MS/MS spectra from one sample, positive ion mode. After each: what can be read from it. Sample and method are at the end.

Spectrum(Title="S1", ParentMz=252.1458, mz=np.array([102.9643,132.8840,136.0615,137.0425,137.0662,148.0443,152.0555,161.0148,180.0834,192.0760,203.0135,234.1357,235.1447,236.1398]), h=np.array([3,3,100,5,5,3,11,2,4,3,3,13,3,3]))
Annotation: Precursor loses H2O to 234.1357. Ion C11H18N5O2+, likely [M+H]+ of C11H17N5O2; structure open. This scan alone may not settle the call. Confidence 0.81. tR 1.5 min.

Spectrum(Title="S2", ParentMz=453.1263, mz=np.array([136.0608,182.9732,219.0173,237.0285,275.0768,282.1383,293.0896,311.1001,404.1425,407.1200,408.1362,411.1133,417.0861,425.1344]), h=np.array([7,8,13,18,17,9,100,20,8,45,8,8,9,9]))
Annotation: Precursor loses CH2O2 to 407.1200. Ranked ion formulas (unconfirmed): C16H26N2O11P+ (score 0.20, explains 81%). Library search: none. tR 1.8 min.

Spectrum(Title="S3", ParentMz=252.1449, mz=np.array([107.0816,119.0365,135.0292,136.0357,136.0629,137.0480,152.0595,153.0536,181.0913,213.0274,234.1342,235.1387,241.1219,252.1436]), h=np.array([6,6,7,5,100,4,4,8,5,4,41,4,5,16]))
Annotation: Precursor loses H2O to 234.1342. Ion C11H18N5O2+, likely [M+H]+ of C11H17N5O2; structure open. Class: Imidazopyrimidines. Confidence 0.82. tR 1.5 min.

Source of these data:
Sample origin: Acer (maple)
Acquired on: maXis
Material: maple leaves
Method: maXis Q-TOF, C18, positive ESI
Extract: DCM:MeOH 2:1
Study: 3DAtta texana fungus garden
